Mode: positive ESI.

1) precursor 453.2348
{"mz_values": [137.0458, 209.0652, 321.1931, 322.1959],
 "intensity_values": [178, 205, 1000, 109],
 "assignment": ["C5H5N4O+", "", "C18H27NO4+•", ""]}
ID: C21H33N4O7+; most likely C21H32N4O7 as [M+H]+. No structure assigned. RT = 3.0 min.
Ranked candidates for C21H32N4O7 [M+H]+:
CCCCCCCCOC(=O)CCn1cnc2c(ncn2C2OC(CO)C(O)C2O)c1=O (in silico) 21%
not listed 79%

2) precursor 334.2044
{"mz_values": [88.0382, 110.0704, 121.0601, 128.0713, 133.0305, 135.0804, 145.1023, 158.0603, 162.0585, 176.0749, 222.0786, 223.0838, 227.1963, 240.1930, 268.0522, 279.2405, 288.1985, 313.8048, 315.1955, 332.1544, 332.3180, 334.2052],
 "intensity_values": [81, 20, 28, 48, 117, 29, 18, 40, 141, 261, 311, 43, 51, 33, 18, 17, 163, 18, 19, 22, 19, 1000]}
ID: Precursor loses CH2O2 to 288.1985. Small ions: 110.0704 C5H8N3+, 88.0382 C3H6NO2+. No confident formula. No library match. RT = 2.9 min

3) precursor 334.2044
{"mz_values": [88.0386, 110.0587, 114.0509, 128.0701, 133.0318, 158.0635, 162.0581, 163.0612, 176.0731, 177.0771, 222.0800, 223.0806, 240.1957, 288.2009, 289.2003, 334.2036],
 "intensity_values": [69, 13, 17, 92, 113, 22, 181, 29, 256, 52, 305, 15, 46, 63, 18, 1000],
 "assignment": ["C3H6NO2+", "C6H8NO+", "", "C6H10NO2+", "C5H9O2S+", "C7H12NOS+", "C6H12NO2S+", "", "C7H14NO2S+", "", "", "", "C14H26NO2+ (loss of C2H6O2S)", "", "", "C16H32NO4S+ (precursor)"]}
ID: C16H32NO4S+; most likely C16H31NO4S as [M+H]+. No structure assigned. Likely class: Carboxylic acids and derivatives. RT = 2.9 min

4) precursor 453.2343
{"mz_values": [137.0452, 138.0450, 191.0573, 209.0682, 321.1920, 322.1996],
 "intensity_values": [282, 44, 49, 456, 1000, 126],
 "assignment": ["C5H5N4O+", "", "", "C10H11NO4+•", "", "C18H28NO4+"]}
ID: C21H33N4O7+; most likely C21H32N4O7 as [M+H]+. No structure assigned. RT = 2.9 min.
Ranked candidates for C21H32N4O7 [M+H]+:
CCCCCCCCOC(=O)CCn1cnc2c(ncn2C2OC(CO)C(O)C2O)c1=O (in silico) 21%
not listed 79%

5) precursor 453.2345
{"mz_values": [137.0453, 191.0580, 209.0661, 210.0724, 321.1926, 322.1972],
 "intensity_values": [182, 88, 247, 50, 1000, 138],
 "assignment": ["C5H5N4O+", "", "C8H9N4O3+", "", "C18H27NO4+•", ""]}
ID: C21H33N4O7+; most likely C21H32N4O7 as [M+H]+. No structure assigned. RT = 3.0 min.
Ranked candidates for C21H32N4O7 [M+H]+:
CCCCCCCCOC(=O)CCn1cnc2c(ncn2C2OC(CO)C(O)C2O)c1=O (in silico) 21%
not listed 79%

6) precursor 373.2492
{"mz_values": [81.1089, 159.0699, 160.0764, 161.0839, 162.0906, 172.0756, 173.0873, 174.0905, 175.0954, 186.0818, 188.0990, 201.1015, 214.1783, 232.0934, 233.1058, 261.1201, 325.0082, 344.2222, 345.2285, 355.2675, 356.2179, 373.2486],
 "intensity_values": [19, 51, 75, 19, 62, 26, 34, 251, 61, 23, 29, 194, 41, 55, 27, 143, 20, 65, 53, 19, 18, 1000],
 "assignment": ["", "", "", "", "C10H12NO+", "C11H10NO+", "", "C11H12NO+", "", "", "", "C12H13N2O+", "C12H24NO2+", "", "", "", "", "C21H30NO3+ (loss of CH3N)", "C21H31NO3+•", "", "", "C22H33N2O3+ (precursor)"]}
ID: Best ion formula, uncertain: C22H33N2O3+. A better scan would help confirm this. RT = 2.9 min

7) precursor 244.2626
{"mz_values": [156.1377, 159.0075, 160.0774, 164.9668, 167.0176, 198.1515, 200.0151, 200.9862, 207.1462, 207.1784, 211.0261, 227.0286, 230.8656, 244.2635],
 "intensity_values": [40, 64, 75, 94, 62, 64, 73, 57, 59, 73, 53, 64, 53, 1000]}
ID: Best ion formula, uncertain: C15H34NO+. A better scan would help confirm this. RT = 3.2 min

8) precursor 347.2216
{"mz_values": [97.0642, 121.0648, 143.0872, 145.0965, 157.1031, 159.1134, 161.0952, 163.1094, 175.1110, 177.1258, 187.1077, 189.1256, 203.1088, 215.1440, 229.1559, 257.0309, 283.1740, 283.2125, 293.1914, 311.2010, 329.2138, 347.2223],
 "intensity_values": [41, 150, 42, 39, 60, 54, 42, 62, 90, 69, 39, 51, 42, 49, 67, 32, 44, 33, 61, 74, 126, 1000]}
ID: Composition C21H31O4+; not identified further. RT = 2.9 min

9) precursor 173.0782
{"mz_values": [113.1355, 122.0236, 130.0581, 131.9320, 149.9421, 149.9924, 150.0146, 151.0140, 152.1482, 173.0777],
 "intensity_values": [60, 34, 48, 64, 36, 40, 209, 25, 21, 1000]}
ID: Best ion formula, uncertain: C6H14NaO4+. This spectrum alone may not be enough to confirm it. RT = 3.4 min

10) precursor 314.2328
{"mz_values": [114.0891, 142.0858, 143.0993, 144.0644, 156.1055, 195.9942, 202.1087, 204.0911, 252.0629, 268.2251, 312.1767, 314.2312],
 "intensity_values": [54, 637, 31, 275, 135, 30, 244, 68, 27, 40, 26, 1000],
 "assignment": ["", "C7H12NO2+", "", "C6H10NO3+", "", "", "", "", "", "C16H30NO2+ (loss of CH2O2)", "", "C17H32NO4+ (precursor)"]}
ID: Best ion formula, uncertain: C17H32NO4+. RT = 2.8 min

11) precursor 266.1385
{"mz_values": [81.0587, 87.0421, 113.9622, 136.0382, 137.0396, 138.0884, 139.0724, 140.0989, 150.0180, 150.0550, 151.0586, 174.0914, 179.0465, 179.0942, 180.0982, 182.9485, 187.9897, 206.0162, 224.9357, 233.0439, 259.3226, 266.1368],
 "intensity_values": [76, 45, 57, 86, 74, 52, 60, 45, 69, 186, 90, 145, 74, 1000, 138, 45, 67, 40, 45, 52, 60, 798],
 "assignment": ["", "", "", "C7H6NO2+", "", "", "", "", "C7H4NO3+", "C8H8NO2+", "", "C11H12NO+ (loss of C3H8O3)", "", "C10H13NO2+•", "", "", "", "", "", "", "", "C14H20NO4+ (precursor)"]}
ID: Best ion formula, uncertain: C14H20NO4+. RT = 2.9 min

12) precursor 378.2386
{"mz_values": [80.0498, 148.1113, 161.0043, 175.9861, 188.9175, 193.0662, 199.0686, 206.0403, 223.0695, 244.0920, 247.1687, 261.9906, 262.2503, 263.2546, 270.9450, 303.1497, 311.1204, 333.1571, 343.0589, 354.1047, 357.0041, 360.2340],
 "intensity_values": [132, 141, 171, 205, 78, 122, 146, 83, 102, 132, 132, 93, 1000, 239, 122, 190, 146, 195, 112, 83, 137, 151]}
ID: Best ion formula, uncertain: C20H32N3O4+. A better scan would help confirm this. Some main peaks are unassigned, so the spectrum may be mixed. RT = 3.3 min

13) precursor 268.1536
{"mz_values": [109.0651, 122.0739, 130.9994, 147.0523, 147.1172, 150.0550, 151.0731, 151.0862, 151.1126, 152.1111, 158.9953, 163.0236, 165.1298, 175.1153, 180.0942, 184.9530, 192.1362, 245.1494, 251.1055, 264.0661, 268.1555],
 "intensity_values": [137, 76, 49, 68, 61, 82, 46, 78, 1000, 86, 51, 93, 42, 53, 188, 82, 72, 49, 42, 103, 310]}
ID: Small ions: 109.0651 C7H9O+. No confident formula. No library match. RT = 3.0 min

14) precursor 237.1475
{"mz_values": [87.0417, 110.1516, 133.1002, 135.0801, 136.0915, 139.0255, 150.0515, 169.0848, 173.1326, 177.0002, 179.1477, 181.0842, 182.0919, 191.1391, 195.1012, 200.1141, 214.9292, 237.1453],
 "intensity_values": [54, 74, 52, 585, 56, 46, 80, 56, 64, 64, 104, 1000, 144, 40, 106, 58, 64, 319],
 "assignment": ["", "", "C10H13+", "C9H11O+", "", "", "", "C9H13O3+ (loss of C5H8)", "C13H17+ (loss of CH2O2 + H2O)", "", "", "C10H13O3+ (loss of C4H8)", "", "", "C11H15O3+ (loss of C3H6)", "", "", "C14H21O3+ (precursor)"]}
ID: Composition C14H21O3+; not identified further. A better scan would help confirm this. RT = 3.0 min

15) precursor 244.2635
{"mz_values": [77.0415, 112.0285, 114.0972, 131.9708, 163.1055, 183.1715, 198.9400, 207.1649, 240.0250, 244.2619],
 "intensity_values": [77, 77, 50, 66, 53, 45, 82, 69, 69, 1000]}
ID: Best ion formula, uncertain: C15H34NO+. RT = 3.3 min

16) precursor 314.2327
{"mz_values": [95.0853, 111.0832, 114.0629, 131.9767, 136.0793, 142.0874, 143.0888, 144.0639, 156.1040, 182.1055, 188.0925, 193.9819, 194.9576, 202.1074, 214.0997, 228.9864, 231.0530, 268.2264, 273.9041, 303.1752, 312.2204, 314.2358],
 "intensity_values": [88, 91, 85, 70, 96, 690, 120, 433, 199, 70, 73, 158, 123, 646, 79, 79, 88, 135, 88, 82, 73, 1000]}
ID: Precursor loses CH2O2 to 268.2264. Small ions: 95.0853 C7H11+. No confident formula. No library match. RT = 2.8 min

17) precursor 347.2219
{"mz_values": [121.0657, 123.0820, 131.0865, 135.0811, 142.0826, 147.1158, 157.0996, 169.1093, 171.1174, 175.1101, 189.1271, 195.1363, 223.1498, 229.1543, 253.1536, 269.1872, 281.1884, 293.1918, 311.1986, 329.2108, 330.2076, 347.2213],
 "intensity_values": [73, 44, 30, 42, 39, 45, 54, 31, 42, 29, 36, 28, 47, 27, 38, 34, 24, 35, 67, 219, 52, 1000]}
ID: Composition C21H31O4+; not identified further. RT = 2.8 min

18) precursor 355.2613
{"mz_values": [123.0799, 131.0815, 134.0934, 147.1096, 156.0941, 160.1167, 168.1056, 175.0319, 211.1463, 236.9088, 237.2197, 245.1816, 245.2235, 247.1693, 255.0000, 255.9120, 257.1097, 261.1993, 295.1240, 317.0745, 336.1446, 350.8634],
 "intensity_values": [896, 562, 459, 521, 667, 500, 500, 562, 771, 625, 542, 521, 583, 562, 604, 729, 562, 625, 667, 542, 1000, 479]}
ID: Best ion formula, uncertain: C24H35O2+. A better scan would help confirm this. Some main peaks are unassigned, so the spectrum may be mixed. RT = 3.2 min

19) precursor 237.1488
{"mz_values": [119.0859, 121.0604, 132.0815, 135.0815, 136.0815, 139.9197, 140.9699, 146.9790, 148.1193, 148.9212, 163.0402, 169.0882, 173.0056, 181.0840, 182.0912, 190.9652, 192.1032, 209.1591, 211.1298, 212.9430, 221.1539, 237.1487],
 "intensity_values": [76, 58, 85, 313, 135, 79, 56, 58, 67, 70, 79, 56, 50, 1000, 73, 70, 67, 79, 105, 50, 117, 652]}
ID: Composition C14H21O3+; not identified further. A better scan would help confirm this. Some main peaks are unassigned, so the spectrum may be mixed. RT = 3.0 min

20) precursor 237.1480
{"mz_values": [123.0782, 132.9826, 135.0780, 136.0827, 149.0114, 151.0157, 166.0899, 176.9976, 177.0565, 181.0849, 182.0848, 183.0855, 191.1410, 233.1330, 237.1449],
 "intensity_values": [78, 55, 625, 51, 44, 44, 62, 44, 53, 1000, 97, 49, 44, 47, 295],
 "assignment": ["", "", "", "", "", "", "", "", "", "C10H13O3+ (loss of C4H8)", "", "", "", "", "C14H21O3+ (precursor)"]}
ID: Composition C14H21O3+; not identified further. A better scan would help confirm this. RT = 3.0 min

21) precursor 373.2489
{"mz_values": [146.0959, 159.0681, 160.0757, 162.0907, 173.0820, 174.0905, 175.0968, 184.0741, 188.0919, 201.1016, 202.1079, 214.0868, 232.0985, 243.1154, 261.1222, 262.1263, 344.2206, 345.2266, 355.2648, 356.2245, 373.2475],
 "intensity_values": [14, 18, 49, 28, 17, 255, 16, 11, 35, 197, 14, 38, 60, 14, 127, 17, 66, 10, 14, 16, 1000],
 "assignment": ["C10H12N+", "", "C10H10NO+", "C10H12NO+", "", "C11H12NO+", "", "C12H10NO+", "", "C12H13N2O+", "", "", "", "", "C14H17N2O3+", "", "C21H30NO3+ (loss of CH3N)", "", "", "", "C22H33N2O3+ (precursor)"]}
ID: C22H33N2O3+; most likely C22H32N2O3 as [M+H]+. No structure assigned. A better scan would help confirm this. RT = 3.0 min

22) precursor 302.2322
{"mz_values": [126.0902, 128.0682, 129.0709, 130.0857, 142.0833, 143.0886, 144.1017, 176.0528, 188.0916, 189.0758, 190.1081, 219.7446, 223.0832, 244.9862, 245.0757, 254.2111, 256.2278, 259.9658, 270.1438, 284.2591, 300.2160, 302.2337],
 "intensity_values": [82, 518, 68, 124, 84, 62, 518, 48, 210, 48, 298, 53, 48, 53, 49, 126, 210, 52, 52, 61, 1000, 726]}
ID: Small ions: 144.1017 C7H14NO2+, 130.0857 C6H12NO2+. No confident formula. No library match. RT = 2.9 min

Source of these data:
Species: Mus musculus
Mass spectrometer: maXis
Dataset: CalTech murine model autism study
Accession: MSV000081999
